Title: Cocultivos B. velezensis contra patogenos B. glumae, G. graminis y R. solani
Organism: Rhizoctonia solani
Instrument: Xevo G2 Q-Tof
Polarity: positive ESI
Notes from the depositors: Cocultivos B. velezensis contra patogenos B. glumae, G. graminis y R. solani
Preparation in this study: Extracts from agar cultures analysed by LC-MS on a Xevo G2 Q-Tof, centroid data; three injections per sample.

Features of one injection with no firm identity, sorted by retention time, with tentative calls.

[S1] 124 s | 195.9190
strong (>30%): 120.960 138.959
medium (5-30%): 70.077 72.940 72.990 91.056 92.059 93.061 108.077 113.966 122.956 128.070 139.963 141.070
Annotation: Likely inorganic or metal-containing ion. A better scan would help confirm this.

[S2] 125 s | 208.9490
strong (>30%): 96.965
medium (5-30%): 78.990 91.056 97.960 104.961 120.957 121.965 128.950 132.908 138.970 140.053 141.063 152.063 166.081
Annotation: Likely inorganic or metal-containing ion. A better scan would help confirm this.

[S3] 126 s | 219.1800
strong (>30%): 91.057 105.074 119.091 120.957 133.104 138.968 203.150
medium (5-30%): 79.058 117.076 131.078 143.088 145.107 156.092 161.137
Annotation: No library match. No formula scored well.

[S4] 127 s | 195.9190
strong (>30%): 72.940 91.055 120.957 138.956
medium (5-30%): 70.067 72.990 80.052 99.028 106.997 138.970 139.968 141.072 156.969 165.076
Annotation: Likely inorganic or metal-containing ion. A better scan would help confirm this.

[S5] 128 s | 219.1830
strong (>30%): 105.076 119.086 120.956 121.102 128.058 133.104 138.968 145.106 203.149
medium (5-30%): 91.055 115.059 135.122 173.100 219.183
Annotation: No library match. No formula scored well.

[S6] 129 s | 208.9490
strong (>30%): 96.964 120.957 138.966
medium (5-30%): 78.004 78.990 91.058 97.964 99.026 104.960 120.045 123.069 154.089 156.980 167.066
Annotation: Likely inorganic or metal-containing ion. A better scan would help confirm this.

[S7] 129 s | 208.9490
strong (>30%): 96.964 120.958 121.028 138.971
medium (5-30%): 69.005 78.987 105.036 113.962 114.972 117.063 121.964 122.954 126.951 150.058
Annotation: Likely inorganic or metal-containing ion. A better scan would help confirm this.

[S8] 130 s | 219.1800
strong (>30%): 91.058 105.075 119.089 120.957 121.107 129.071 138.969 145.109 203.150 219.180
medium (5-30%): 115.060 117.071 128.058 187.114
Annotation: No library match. No formula scored well.

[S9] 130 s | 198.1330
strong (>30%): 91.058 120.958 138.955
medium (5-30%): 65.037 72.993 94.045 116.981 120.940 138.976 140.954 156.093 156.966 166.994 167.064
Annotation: Tentative composition C11H20NS+. A better scan would help confirm this. Much of the strong signal is not assigned to this ion.

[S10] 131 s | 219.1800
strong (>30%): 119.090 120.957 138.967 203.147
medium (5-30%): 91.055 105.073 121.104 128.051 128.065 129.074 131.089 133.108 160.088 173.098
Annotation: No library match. No formula scored well.

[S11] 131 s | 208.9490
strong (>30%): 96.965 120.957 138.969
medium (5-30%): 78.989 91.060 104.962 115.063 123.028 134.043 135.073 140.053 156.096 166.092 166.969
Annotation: Likely inorganic or metal-containing ion. A better scan would help confirm this.

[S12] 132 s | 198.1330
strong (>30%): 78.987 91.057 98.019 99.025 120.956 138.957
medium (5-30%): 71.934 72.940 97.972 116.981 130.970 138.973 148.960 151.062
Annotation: Tentative composition C11H20NS+. A better scan would help confirm this. Much of the strong signal is not assigned to this ion.

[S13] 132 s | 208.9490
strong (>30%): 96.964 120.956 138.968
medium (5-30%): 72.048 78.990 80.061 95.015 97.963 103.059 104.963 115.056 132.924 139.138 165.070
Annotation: Likely inorganic or metal-containing ion. A better scan would help confirm this.

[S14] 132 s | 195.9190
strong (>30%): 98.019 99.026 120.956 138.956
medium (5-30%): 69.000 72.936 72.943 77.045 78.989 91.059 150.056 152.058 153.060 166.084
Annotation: Likely inorganic or metal-containing ion. A better scan would help confirm this.

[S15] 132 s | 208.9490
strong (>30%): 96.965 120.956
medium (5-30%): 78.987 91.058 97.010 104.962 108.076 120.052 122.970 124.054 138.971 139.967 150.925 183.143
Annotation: Likely inorganic or metal-containing ion. A better scan would help confirm this.

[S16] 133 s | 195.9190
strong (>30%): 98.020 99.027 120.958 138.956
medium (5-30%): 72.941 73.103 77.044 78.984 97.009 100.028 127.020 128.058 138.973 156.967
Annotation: Likely inorganic or metal-containing ion. A better scan would help confirm this.

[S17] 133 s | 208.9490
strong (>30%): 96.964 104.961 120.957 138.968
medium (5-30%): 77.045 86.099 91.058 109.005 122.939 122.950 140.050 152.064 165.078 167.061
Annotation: Likely inorganic or metal-containing ion. A better scan would help confirm this.

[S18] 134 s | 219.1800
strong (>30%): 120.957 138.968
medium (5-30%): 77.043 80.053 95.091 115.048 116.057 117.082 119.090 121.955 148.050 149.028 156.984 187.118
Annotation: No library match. No formula scored well.

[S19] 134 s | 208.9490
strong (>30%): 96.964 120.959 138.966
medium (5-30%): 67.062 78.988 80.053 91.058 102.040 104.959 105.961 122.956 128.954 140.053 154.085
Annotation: Likely inorganic or metal-containing ion. A better scan would help confirm this.

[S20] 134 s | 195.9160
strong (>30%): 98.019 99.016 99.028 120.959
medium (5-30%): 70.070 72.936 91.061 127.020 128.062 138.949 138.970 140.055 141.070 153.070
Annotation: Likely inorganic or metal-containing ion. A better scan would help confirm this.

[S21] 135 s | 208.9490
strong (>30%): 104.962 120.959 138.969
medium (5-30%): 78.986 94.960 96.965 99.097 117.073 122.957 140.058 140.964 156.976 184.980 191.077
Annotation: Likely inorganic or metal-containing ion. A better scan would help confirm this.

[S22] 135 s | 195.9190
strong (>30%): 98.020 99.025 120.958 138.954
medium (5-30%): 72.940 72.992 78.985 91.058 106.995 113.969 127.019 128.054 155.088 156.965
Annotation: Likely inorganic or metal-containing ion. A better scan would help confirm this.

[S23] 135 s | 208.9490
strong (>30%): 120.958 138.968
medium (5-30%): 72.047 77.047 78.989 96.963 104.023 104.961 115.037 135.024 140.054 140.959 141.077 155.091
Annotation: Likely inorganic or metal-containing ion.

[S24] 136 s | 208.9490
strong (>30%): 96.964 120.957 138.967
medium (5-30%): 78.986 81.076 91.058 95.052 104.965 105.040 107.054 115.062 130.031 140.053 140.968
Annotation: Likely inorganic or metal-containing ion. A better scan would help confirm this.

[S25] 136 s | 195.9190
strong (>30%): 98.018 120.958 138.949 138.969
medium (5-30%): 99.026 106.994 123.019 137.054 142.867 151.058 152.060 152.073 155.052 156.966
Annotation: Likely inorganic or metal-containing ion. A better scan would help confirm this.

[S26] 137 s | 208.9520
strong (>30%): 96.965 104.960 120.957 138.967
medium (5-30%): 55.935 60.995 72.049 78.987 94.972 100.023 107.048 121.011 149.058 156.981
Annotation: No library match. No formula scored well.

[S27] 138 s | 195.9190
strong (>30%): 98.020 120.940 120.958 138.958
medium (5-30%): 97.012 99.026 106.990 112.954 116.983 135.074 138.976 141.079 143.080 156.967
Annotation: Likely inorganic or metal-containing ion. A better scan would help confirm this.

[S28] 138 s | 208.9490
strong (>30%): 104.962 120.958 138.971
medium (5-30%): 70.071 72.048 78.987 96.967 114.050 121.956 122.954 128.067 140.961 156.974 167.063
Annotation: Likely inorganic or metal-containing ion.

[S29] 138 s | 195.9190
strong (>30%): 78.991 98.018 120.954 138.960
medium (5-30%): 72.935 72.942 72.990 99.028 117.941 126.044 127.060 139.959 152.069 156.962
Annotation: Likely inorganic or metal-containing ion. A better scan would help confirm this.
